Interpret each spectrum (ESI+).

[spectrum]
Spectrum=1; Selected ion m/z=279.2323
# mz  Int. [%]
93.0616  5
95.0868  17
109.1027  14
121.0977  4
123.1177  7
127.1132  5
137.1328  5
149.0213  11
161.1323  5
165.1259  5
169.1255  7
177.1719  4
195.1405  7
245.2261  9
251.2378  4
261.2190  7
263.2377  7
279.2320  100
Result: Composition C18H31O2+; not identified further. tR 6.4 min.

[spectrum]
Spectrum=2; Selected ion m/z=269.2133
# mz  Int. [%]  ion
95.0860  20  C7H11+
97.0986  6
99.0829  10
100.0695  6
101.0598  7  C5H9O2+
109.0981  9
123.1172  6  C9H15+
135.0853  6
137.0989  6
141.0960  32
153.1310  14
163.1423  7
181.1263  8
187.1293  7
195.1412  14
232.1512  6
251.2026  100  C16H27O2+
252.1955  17
Result: Composition C16H29O3+; not identified further. This scan alone may not settle the call. (p = 0.90). tR 5.7 min.

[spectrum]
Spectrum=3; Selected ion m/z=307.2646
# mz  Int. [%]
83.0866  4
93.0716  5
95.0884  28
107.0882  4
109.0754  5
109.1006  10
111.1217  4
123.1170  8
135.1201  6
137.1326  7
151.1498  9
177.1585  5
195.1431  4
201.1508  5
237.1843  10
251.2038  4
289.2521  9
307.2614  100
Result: Composition C20H35O2+; not identified further. tR 6.5 min.

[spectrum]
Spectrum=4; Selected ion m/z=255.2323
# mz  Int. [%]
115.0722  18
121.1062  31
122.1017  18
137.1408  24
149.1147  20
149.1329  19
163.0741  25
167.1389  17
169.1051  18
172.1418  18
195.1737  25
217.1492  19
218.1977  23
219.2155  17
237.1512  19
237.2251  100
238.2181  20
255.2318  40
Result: Composition C16H31O2+; not identified further. This scan alone may not settle the call. Some main peaks are unassigned, so the spectrum may be mixed. tR 5.8 min.

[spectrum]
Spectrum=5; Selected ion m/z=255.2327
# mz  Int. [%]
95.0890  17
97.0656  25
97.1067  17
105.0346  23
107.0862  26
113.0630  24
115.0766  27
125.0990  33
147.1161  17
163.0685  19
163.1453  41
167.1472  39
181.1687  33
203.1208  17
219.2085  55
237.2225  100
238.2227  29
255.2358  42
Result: Ion formula probably C16H31O2+. Some main peaks are unassigned, so the spectrum may be mixed. tR 5.8 min.

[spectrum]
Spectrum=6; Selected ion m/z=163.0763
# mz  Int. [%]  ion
101.0925  4
105.0346  62  C7H5O+
106.0154  5
106.0404  6
115.0911  3
119.0526  4
122.1060  3
163.0763  100  C10H11O2+ precursor
Result: Composition C10H11O2+; not identified further. This scan alone may not settle the call. (p = 0.95). tR 6.0 min.
Chance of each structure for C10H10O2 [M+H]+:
Allyl benzoate, C=CCOC(=O)c1ccccc1, p=0.23
Benzoylacetone, CC(=O)CC(=O)c1ccccc1, p=0.10
1-hexa-1,3,5-triynoxybutan-2-ol, C#CC#CC#COCC(O)CC, p=0.08
other, p=0.59

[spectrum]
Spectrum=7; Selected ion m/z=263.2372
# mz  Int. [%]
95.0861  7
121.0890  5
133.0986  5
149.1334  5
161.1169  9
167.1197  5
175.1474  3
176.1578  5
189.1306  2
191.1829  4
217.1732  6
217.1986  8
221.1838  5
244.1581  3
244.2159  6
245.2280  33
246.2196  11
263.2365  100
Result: Ion formula probably C18H31O+. tR 6.1 min.

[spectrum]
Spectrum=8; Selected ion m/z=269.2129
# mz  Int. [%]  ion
95.0845  9  C7H11+
102.0585  5
107.0900  7
119.0895  6
121.1007  12  C9H13+
154.1192  5
156.1347  6
169.1068  5
169.1258  17
175.1181  6
177.1630  6  C13H21+
183.1484  5
205.1950  15  C15H25+
206.1957  8
223.2078  100  C15H27O+
233.1768  10
251.1945  15
269.2151  8
Result: Ion formula probably C16H29O3+. This scan alone may not settle the call. (p = 0.79). tR 5.8 min.

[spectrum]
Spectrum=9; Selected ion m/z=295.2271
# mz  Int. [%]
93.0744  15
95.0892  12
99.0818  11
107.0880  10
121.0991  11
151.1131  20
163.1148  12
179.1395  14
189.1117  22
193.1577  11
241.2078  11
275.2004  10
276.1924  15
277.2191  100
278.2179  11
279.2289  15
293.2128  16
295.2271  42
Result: Composition C18H31O3+; not identified further. tR 6.0 min.

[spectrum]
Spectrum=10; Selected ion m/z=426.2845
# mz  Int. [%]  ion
102.0566  16  C4H8NO2+
121.1015  11  C9H13+
130.0235  11
148.0627  37
167.0733  15
251.2271  10
261.2095  18
277.2238  12
279.2307  58  C18H31O2+
280.2382  30
297.2292  13
326.2303  20  C18H32NO4+
380.2766  27  C22H38NO4+
406.2979  12
408.2357  12
408.2718  43  C23H38NO5+
410.2892  10
426.2876  100  C23H40NO6+ precursor
Result: Ion formula probably C23H40NO6+. (p = 0.63). tR 5.6 min.

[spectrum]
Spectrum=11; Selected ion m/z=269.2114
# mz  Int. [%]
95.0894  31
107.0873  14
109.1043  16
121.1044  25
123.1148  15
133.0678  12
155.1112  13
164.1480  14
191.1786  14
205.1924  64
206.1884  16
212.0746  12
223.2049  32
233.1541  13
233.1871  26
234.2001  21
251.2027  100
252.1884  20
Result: Losses from the precursor: H2O to 251.2027, CH2O2 to 223.2049. Small ions: 107.0873 C8H11+. No confident formula. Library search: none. tR 5.8 min.

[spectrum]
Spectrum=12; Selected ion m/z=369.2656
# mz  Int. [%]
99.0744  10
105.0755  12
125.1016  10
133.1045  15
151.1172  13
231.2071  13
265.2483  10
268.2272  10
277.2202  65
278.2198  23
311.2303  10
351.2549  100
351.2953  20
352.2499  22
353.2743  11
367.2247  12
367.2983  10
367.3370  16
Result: Ion formula probably C21H37O5+. This scan alone may not settle the call. Some main peaks are unassigned, so the spectrum may be mixed. tR 5.8 min.

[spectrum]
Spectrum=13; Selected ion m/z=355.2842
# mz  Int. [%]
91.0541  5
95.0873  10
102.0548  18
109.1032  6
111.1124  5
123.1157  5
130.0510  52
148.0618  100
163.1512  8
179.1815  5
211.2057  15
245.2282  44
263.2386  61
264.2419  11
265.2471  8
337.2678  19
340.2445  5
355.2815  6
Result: Ion formula probably C21H39O4+. This scan alone may not settle the call. Some main peaks are unassigned, so the spectrum may be mixed. tR 5.8 min.

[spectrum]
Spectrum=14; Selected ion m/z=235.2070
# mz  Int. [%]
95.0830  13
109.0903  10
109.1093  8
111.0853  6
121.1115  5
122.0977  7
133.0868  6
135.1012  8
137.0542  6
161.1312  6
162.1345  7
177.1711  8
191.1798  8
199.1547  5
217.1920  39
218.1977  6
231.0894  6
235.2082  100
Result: Composition C16H27O+; not identified further. This scan alone may not settle the call. tR 5.6 min.

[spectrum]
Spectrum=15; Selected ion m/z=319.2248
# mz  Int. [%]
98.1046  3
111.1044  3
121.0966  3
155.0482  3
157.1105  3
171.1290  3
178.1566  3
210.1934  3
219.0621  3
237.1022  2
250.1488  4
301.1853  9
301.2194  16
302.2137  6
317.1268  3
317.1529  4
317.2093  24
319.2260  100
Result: Ion formula probably C20H31O3+. tR 6.0 min.

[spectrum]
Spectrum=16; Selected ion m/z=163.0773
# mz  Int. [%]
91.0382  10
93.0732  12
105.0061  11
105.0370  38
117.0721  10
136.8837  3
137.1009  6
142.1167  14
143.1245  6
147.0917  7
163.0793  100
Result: Losses from the precursor: CH2O2 to 117.0721. No confident formula. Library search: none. tR 5.8 min.

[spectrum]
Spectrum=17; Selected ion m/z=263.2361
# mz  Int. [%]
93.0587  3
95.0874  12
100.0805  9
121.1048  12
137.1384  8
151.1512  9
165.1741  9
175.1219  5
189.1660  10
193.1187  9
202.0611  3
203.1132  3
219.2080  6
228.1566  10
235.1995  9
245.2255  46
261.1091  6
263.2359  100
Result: Ion formula probably C18H31O+. tR 6.2 min.

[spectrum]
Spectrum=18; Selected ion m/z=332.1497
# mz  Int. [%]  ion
105.0333  7  C7H5O+
106.0419  2
109.0658  2
121.0300  15  C7H5O2+
123.1067  2
137.0708  2
149.0615  100  C9H9O2+
150.0604  11
163.0705  2
165.0556  58  C9H9O3+
166.0259  2
166.0619  8
187.1404  2
212.2398  2
225.0518  2
279.2293  4
299.2463  3
309.1383  2
Result: Ion formula probably C18H22NO5+. This scan alone may not settle the call. (p = 0.81). tR 5.6 min.

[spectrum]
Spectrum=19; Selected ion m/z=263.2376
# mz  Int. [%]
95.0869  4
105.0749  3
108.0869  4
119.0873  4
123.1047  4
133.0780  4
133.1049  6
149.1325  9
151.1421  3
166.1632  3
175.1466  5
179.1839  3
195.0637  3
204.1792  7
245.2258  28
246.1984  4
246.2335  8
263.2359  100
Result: Ion formula probably C18H31O+. tR 6.2 min.

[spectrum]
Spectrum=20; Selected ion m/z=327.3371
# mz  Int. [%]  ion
95.0839  1
239.2367  1  C16H31O+
256.2604  2
291.1944  1
293.2112  1
308.2508  1
310.3105  34  C20H40NO+
311.3157  6
312.3174  1
327.3369  100  C20H43N2O+ precursor
Result: Likely formula C20H42N2O ([M+H]+, ion C20H43N2O+). Likely class: Fatty Acyls. (p = 0.99). tR 5.8 min.
Chance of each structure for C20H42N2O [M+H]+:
palmitoylputrescine, CCCCCCCCCCCCCCCC(=O)NCCCCN, p=0.30
N-(2-aminoethyl)octadecanamide, CCCCCCCCCCCCCCCCCC(=O)NCCN, p=0.04
other, p=0.66

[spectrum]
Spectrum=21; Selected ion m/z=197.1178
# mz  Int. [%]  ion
81.0340  9  C5H5O+
91.0614  8
95.0550  6
95.0907  8
105.0301  6
111.0768  5
117.0639  3
138.1044  6
160.9893  3
161.0938  4
173.8443  4
177.9456  4
179.1068  53  C11H15O2+
179.1400  16
180.0621  5
180.1169  3
180.1436  4
197.1167  100  C11H17O3+ precursor
Result: Ion formula probably C11H17O3+. (p = 0.63). tR 5.5 min.
Chance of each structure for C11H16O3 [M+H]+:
Loliolide, CC1(C)CC(O)CC2(C)OC(=O)C=C12, p=0.22
O=C1CCC2OC3(CCCCC3)OC12, p=0.03
other, p=0.75

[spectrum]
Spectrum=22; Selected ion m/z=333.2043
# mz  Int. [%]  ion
95.0882  1
97.1028  1
98.0159  1
105.0357  5
127.1052  1
149.0605  55  C9H9O2+
150.0644  4
193.0823  2
201.1287  1
207.1430  1
253.2165  1
279.2316  1
299.2393  1
315.1212  3
317.2099  1
331.1950  3
331.2828  1
333.2026  100  C20H29O4+ precursor
Result: Ion formula probably C20H29O4+. This scan alone may not settle the call. (p = 0.75). tR 5.6 min.

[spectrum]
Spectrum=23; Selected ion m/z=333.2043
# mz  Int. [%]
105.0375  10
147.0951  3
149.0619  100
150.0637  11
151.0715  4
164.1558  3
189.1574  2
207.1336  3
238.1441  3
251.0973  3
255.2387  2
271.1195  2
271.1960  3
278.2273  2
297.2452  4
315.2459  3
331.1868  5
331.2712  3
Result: Ion formula probably C20H29O4+. This scan alone may not settle the call. Some main peaks are unassigned, so the spectrum may be mixed. tR 5.7 min.

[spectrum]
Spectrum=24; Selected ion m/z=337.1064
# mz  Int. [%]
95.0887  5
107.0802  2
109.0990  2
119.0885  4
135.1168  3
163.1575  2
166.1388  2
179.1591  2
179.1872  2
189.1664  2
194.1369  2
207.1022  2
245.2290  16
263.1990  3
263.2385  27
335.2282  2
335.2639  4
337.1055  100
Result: Ion formula probably C18H18NaO5+. Another ion of the same compound would help confirm this. tR 6.4 min.

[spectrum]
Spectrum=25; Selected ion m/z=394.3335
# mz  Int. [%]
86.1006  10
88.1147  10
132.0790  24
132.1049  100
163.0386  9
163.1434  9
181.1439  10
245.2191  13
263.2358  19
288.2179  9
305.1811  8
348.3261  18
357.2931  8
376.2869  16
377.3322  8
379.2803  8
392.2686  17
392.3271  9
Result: No confident formula. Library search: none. tR 6.2 min.

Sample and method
Organism: Homo sapiens
MS platform: maXis
This injection: extract: 80% methanol; clinical group: deceased; treatment: decomposition of donor body outdoors; method: reverse phase C18, positive ESI, maXis II; material: skin swab
Title: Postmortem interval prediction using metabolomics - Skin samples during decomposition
